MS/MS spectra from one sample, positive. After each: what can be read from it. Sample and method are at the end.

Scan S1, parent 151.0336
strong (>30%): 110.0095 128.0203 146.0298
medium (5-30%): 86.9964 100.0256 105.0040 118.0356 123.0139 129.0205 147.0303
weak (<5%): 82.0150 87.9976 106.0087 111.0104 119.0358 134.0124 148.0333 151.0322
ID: Probably not a sample metabolite as such: magnesium adduct ion, MgC5H7N2O2+. tR 29 s.

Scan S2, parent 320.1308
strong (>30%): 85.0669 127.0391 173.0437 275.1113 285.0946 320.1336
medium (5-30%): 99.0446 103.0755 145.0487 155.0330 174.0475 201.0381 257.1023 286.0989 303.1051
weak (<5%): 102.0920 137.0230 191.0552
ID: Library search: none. No confident formula. Losses from the precursor: NH3 to 303.1051, H2O + NH3 to 285.0946, CH3NO to 275.1113. tR 26 s.

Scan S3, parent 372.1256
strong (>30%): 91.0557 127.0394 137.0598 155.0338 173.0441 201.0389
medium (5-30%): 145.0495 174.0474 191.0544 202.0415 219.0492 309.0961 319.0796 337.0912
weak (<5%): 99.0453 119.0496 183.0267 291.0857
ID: Likely formula C16H18O9 ([M+NH4]+, ion C16H22NO9+). tR 33 s.
Peak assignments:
- m/z 91.0557 C7H7+
- m/z 99.0453 C5H7O2+
- m/z 119.0496 C8H7O+
- m/z 127.0394 C6H7O3+
- m/z 137.0598 C8H9O2+
- m/z 145.0495 C6H9O4+
- m/z 155.0338 C7H7O4+
- m/z 173.0441 C7H9O5+
- m/z 183.0267 C8H7O5+
- m/z 191.0544 C7H11O6+
- m/z 201.0389 C8H9O6+
- m/z 219.0492 C8H11O7+
- m/z 291.0857 C15H15O6+ (CH7NO3 lost)
- m/z 309.0961 C15H17O7+ (CH5NO2 lost)
- m/z 319.0796 C16H15O7+ (2 H2O + NH3 lost)
- m/z 337.0912 C16H17O8+ (H2O + NH3 lost)

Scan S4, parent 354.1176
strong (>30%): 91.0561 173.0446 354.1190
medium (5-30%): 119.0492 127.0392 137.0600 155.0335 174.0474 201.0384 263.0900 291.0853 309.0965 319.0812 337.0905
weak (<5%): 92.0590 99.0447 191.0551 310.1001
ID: Ion formula probably C16H20NO8+. This ion alone may not settle the call. tR 34 s.
Peak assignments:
- m/z 99.0447 C5H7O2+
- m/z 119.0492 C8H7O+
- m/z 127.0392 C6H7O3+
- m/z 137.0600 C8H9O2+
- m/z 155.0335 C7H7O4+
- m/z 173.0446 C7H9O5+
- m/z 201.0384 C8H9O6+
- m/z 263.0900 C14H15O5+ (C2H5NO3 lost)
- m/z 291.0853 C15H15O6+ (CH5NO2 lost)
- m/z 309.0965 C15H17O7+ (CH3NO lost)
- m/z 319.0812 C16H15O7+ (H2O + NH3 lost)
- m/z 337.0905 C16H17O8+ (NH3 lost)
- m/z 354.1190 C16H20NO8+ precursor

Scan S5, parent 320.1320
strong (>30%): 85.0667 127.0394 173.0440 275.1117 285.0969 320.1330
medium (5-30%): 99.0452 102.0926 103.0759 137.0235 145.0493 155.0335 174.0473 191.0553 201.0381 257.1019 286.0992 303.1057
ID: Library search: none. No confident formula. Losses from the precursor: NH3 to 303.1057, H2O + NH3 to 285.0969, CH3NO to 275.1117. tR 33 s.

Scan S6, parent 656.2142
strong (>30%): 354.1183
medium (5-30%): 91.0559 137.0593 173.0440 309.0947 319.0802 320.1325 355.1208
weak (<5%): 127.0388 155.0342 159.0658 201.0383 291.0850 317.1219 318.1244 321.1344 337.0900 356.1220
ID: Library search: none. Candidate ion formulas, none certain: C29H38NO16+ 0.12; C36H34NO11+ 0.11. tR 35 s.

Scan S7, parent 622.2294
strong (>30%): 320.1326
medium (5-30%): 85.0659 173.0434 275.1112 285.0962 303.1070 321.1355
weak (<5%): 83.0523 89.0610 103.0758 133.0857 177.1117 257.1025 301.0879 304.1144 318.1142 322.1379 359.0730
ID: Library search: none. Candidate ion formulas, none certain: C33H36NO11+ 0.09; C26H40NO16+ 0.09. tR 35 s.

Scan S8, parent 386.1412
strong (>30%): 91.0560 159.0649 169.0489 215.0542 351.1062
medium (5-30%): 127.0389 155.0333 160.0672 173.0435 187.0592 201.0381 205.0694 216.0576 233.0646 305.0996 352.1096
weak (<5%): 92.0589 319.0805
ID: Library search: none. Candidate ion formulas, none certain: C21H24NO4S+ 0.48. Losses from the precursor: H2O + NH3 to 351.1062. tR 35 s.

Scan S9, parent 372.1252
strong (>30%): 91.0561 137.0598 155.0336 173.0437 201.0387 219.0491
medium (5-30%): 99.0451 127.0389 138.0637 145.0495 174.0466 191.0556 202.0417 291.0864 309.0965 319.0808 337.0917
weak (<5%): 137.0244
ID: Likely formula C16H18O9 ([M+NH4]+, ion C16H22NO9+). tR 27 s.
Peak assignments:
- m/z 99.0451 C5H7O2+
- m/z 127.0389 C6H7O3+
- m/z 137.0244 C7H5O3+
- m/z 137.0598 C8H9O2+
- m/z 145.0495 C6H9O4+
- m/z 155.0336 C7H7O4+
- m/z 173.0437 C7H9O5+
- m/z 191.0556 C7H11O6+
- m/z 201.0387 C8H9O6+
- m/z 219.0491 C8H11O7+
- m/z 291.0864 C15H15O6+ (CH7NO3 lost)
- m/z 309.0965 C15H17O7+ (CH5NO2 lost)
- m/z 319.0808 C16H15O7+ (2 H2O + NH3 lost)
- m/z 337.0917 C16H17O8+ (H2O + NH3 lost)

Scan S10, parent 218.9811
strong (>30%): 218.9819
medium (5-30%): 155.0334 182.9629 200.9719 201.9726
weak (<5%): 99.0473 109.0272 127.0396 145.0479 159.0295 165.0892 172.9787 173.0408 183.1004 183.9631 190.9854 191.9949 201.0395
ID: Likely inorganic or metal-containing ion. A better scan would help confirm this. tR 30 s.

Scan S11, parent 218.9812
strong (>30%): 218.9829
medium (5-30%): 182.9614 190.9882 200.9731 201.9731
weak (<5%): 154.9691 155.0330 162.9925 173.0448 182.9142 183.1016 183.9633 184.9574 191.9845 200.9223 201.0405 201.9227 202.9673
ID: Likely inorganic or metal-containing ion. tR 28 s.

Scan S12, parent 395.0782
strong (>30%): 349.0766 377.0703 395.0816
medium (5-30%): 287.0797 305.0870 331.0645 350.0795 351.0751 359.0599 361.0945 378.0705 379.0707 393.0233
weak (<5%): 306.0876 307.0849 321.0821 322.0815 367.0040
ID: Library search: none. No confident formula. Losses from the precursor: H2O to 377.0703, CH2O2 + H2O to 331.0645. tR 28 s.

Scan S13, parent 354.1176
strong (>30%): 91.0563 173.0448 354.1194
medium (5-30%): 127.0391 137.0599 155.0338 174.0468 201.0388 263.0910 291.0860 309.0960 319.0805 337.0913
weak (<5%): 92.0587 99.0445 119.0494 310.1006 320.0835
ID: Ion formula probably C16H20NO8+. This ion alone may not settle the call. tR 33 s.
Peak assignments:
- m/z 99.0445 C5H7O2+
- m/z 119.0494 C8H7O+
- m/z 127.0391 C6H7O3+
- m/z 137.0599 C8H9O2+
- m/z 155.0338 C7H7O4+
- m/z 173.0448 C7H9O5+
- m/z 201.0388 C8H9O6+
- m/z 263.0910 C14H15O5+ (C2H5NO3 lost)
- m/z 291.0860 C15H15O6+ (CH5NO2 lost)
- m/z 309.0960 C15H17O7+ (CH3NO lost)
- m/z 319.0805 C16H15O7+ (H2O + NH3 lost)
- m/z 337.0913 C16H17O8+ (NH3 lost)
- m/z 354.1194 C16H20NO8+ precursor

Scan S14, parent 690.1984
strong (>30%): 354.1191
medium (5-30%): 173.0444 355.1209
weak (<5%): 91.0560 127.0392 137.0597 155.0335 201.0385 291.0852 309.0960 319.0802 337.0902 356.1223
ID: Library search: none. Candidate ion formulas, none certain: C25H41NO19P+ 0.11. tR 34 s.

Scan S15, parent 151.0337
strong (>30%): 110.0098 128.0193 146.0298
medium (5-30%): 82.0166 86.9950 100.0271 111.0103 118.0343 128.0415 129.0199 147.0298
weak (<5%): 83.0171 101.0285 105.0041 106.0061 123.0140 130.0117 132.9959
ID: Probably not a sample metabolite as such: magnesium adduct ion, MgC5H7N2O2+. tR 30 s.

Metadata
Source given for the study: eudicotyledons
Acquired on: Maxis II q-TOF
Preparation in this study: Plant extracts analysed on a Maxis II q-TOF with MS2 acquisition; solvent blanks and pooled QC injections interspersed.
Project: Various plant parts
Tags: Euphorbia, LC-MS
Repository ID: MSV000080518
